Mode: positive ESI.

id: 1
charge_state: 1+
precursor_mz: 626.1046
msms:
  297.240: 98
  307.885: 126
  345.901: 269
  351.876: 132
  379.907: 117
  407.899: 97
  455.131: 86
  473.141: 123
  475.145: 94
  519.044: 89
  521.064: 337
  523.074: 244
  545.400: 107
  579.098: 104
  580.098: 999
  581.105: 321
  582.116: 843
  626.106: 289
Neutral losses: CO2 to 582.116. Eluted at 1260 s.

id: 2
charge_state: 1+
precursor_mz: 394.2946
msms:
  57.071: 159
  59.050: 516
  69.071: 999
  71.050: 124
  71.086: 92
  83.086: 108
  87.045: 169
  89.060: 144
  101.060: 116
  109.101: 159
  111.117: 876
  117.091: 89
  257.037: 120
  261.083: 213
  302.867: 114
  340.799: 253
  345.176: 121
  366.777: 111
C23H40NO4+; most likely C23H36O4 as [M+NH4]+. No structure assigned. This scan alone may not settle the call. Confidence 0.92. Eluted at 1258 s.
Annotated peaks: 117.091 = C6H13O2+; 111.117 = C8H15+; 109.101 = C8H13+; 101.060 = C5H9O2+; 87.045 = C4H7O2+; 83.086 = C6H11+; 71.086 = C5H11+; 71.050 = C4H7O+; 69.071 = C5H9+; 59.050 = C3H7O+; 57.071 = C4H9+

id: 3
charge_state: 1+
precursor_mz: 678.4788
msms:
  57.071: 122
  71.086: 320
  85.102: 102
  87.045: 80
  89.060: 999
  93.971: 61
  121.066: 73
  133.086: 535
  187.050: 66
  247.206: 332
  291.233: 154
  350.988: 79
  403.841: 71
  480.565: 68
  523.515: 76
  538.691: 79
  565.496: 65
Tentatively CC(C)CCCCCCc1ccc(OCCOCCOCCOCCOCCOCCOCCOCCOCCOCCO)cc1 or a related isomer (C35H64O11, [M+NH4]+). Class: Phenol ethers. Confidence 0.52. Eluted at 1263 s.
Annotated peaks: 291.233 = C19H31O2+; 247.206 = C17H27O+; 133.086 = C6H13O3+; 121.066 = C8H9O+; 89.060 = C4H9O2+; 87.045 = C4H7O2+; 85.102 = C6H13+; 71.086 = C5H11+; 57.071 = C4H9+
Structure candidates for C35H64O11 [M+NH4]+, most likely first: CCCCCCCCCc1ccc(OCCOCCOCCOCCOCCOCCOCCOCCOCCOCCO)cc1: 0.29; CCCCCCC(C)(C)c1ccc(OCCOCCOCCOCCOCCOCCOCCOCCOCCOCCO)cc1: 0.14; CC(C)C(C)CC(C)(C)c1ccc(OCCOCCOCCOCCOCCOCCOCCOCCOCCOCCO)cc1: 0.06; CC(C)CCCCCCc1ccc(OCCOCCOCCOCCOCCOCCOCCOCCOCCOCCO)cc1: 0.03; something else: 0.48

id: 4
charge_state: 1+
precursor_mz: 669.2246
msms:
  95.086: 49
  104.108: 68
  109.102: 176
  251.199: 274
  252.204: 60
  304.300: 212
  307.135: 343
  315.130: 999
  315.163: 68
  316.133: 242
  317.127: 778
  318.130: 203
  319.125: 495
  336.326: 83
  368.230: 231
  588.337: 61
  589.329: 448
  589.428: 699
Small ions: 109.102 C8H13+, 104.108 C5H14NO+. Eluted at 1355 s.

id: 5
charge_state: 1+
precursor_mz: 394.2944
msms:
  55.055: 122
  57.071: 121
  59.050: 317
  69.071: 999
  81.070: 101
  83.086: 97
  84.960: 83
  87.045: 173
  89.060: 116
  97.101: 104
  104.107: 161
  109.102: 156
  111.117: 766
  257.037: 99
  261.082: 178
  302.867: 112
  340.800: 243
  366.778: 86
C23H40NO4+; most likely C23H36O4 as [M+NH4]+. No structure assigned. This scan alone may not settle the call. Confidence 0.89. Eluted at 1335 s.
Annotated peaks: 111.117 = C8H15+; 109.102 = C8H13+; 97.101 = C7H13+; 87.045 = C4H7O2+; 83.086 = C6H11+; 81.070 = C6H9+; 69.071 = C5H9+; 59.050 = C3H7O+; 57.071 = C4H9+; 55.055 = C4H7+

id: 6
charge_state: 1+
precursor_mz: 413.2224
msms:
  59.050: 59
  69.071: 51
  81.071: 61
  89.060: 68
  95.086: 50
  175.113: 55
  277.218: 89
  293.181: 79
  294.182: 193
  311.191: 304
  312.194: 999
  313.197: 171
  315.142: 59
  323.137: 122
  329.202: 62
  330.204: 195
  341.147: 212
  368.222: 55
Small ions: 95.086 C7H11+, 89.060 C4H9O2+. Eluted at 1387 s.

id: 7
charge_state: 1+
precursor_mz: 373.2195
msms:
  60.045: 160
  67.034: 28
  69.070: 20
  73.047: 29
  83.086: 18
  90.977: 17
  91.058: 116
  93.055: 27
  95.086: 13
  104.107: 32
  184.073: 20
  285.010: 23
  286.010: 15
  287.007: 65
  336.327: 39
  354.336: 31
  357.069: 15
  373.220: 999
Small ions: 104.107 C5H14NO+, 95.086 C7H11+, 93.055 C3H9O3+, 83.086 C6H11+, 69.070 C5H9+. Eluted at 1324 s.

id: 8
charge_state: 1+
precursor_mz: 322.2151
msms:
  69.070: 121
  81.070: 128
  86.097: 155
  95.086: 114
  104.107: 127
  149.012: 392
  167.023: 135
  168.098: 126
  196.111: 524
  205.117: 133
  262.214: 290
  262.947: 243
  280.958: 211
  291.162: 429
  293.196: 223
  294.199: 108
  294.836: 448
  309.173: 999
Small ions: 104.107 C5H14NO+, 95.086 C7H11+, 86.097 C5H12N+, 81.070 C6H9+, 69.070 C5H9+. Eluted at 1368 s.

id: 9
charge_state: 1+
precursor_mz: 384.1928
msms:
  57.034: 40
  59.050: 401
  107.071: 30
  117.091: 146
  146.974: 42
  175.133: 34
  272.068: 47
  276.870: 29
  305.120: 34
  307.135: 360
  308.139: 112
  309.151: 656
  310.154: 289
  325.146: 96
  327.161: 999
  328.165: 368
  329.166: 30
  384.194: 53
Tentatively Octocrylene, CCCCC(CC)COC(=O)C(C#N)=C(c1ccccc1)c1ccccc1 (C24H27NO2, [M+Na]+). Class: Benzene and substituted derivatives. Another ion of the same compound would help confirm this. Confidence 0.66. Eluted at 1299 s.
Annotated peaks: 384.194 = C24H27NNaO2+ (precursor); 327.161 = C21H22NNaO+•; 309.151 = C21H20NNa+•; 272.068 = C16H11NNaO2+; 117.091 = C6H13O2+; 59.050 = C3H7O+

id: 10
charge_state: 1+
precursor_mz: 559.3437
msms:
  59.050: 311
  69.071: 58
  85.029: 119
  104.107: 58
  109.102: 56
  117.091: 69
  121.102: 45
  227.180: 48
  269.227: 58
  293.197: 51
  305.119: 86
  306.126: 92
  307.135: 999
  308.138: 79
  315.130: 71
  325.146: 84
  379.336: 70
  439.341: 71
Small ions: 117.091 C6H13O2+, 109.102 C8H13+, 104.107 C5H14NO+, 85.029 C4H5O2+, 69.071 C5H9+. Eluted at 1348 s.

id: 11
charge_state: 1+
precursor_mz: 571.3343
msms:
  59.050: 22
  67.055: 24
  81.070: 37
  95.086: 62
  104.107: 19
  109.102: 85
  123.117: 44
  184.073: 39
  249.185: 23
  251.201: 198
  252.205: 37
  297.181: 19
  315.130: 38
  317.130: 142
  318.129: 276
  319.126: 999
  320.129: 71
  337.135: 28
Small ions: 109.102 C8H13+, 95.086 C7H11+. Eluted at 1350 s.

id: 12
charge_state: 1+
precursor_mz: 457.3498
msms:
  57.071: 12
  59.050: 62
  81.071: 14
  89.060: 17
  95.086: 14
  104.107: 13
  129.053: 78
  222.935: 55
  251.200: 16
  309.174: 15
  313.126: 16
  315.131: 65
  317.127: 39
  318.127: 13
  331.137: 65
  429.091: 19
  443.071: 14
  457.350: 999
Small ions: 104.107 C5H14NO+, 95.086 C7H11+, 89.060 C4H9O2+, 81.071 C6H9+. Eluted at 1360 s.

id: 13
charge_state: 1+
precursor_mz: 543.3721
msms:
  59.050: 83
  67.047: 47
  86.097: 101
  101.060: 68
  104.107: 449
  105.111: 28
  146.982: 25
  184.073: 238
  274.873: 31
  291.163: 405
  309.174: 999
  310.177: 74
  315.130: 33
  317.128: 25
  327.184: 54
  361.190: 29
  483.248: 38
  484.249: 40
Small ions: 104.107 C5H14NO+, 101.060 C5H9O2+, 86.097 C5H12N+. Eluted at 1345 s.

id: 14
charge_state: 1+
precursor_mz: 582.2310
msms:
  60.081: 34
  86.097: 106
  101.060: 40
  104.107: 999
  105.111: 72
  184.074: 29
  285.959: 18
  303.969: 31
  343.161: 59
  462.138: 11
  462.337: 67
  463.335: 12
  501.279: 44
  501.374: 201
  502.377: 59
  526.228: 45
Small ions: 104.107 C5H14NO+, 86.097 C5H12N+. Eluted at 1323 s.

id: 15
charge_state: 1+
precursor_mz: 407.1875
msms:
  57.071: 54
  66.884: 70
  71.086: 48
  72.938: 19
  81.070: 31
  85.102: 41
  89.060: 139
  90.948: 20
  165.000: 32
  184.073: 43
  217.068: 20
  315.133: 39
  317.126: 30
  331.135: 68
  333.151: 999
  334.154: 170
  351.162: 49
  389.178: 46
Small ions: 89.060 C4H9O2+, 57.071 C4H9+. Eluted at 1365 s.

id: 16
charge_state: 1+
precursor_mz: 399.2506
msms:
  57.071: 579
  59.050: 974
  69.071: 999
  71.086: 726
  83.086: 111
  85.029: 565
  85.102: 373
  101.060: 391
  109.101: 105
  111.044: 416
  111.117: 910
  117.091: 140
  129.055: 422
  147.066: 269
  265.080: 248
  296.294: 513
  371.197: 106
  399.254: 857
Tentative composition C25H35O4+. Confidence 0.72. Eluted at 1262 s.
Annotated peaks: 399.254 = C25H35O4+ (precursor); 147.066 = C6H11O4+; 129.055 = C6H9O3+; 117.091 = C6H13O2+; 111.117 = C8H15+; 111.044 = C6H7O2+; 109.101 = C8H13+; 101.060 = C5H9O2+; 85.102 = C6H13+; 85.029 = C4H5O2+; 83.086 = C6H11+; 71.086 = C5H11+; 69.071 = C5H9+; 59.050 = C3H7O+; 57.071 = C4H9+

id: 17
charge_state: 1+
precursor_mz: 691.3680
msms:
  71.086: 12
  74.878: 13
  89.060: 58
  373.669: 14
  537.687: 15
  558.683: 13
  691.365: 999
Formula candidates: C37H55O12+ 0.10. Small ions: 89.060 C4H9O2+, 71.086 C5H11+. Eluted at 1403 s.

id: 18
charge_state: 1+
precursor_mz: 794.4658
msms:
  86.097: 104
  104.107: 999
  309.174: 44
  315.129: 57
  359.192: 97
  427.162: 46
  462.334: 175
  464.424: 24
Small ions: 104.107 C5H14NO+, 86.097 C5H12N+. Eluted at 1353 s.

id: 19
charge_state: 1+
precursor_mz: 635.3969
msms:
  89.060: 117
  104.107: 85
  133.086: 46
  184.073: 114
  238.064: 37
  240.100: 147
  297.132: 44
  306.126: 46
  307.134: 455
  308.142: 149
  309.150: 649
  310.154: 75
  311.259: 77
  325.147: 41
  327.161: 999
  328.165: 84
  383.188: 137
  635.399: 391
Small ions: 104.107 C5H14NO+, 89.060 C4H9O2+. Eluted at 1377 s.

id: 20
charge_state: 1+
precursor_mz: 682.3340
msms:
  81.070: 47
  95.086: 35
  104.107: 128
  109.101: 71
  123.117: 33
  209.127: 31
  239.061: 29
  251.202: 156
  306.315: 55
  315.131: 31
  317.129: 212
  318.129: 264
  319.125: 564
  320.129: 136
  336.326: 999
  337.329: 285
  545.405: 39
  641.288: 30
Small ions: 109.101 C8H13+, 104.107 C5H14NO+. Eluted at 1351 s.

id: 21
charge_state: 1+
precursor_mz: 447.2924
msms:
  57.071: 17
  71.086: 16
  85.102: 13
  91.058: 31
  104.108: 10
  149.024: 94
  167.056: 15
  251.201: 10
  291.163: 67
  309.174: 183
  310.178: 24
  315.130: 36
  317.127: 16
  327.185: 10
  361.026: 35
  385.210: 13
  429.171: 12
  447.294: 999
The ion is C21H44NaO8+. Another ion of the same compound would help confirm this. Eluted at 1351 s.

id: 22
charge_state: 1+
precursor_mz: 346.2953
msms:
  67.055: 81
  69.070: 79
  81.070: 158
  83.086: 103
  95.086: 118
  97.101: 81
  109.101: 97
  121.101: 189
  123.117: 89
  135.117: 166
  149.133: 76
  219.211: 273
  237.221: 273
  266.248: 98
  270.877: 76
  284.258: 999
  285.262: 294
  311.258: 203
The ion is C19H40NO4+. Eluted at 1404 s.

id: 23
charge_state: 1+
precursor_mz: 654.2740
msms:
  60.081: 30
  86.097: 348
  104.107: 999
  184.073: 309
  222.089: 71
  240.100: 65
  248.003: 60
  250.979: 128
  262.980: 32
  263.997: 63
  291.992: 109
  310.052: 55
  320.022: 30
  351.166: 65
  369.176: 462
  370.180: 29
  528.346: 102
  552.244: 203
Small ions: 104.107 C5H14NO+, 86.097 C5H12N+. Eluted at 1384 s.

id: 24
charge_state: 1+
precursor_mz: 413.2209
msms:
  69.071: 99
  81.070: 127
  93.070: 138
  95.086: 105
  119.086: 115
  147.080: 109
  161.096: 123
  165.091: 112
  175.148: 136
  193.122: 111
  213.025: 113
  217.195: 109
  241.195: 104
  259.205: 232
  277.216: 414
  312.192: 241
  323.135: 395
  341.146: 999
Small ions: 161.096 C11H13O+, 119.086 C9H11+, 95.086 C7H11+, 93.070 C7H9+, 81.070 C6H9+, 69.071 C5H9+. Eluted at 1304 s.

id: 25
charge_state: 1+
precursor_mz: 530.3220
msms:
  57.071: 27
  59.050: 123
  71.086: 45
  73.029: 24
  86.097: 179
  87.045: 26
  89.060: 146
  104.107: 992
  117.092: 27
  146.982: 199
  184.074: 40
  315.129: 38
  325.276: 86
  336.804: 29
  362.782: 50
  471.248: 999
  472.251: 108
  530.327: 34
A weak lead: LPC 17:1, C25H50NO7P, [M+Na]+. Confidence 0.64. Eluted at 1403 s.
Annotated peaks: 530.327 = C25H50NNaO7P+ (precursor); 471.248 = C22H41NaO7P+ loss of C3H9N; 146.982 = C2H5NaO4P+; 104.107 = C5H14NO+; 86.097 = C5H12N+; 71.086 = C5H11+; 59.050 = C3H7O+

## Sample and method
Organism: Bathymodiolus puteoserpentis
MS platform: Q Exactive
Study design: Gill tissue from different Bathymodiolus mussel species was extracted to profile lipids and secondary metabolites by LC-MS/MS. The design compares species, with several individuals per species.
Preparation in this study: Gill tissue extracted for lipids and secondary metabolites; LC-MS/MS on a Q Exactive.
Material: gill tissue
Dataset: Bathymodiolus comp
Accession: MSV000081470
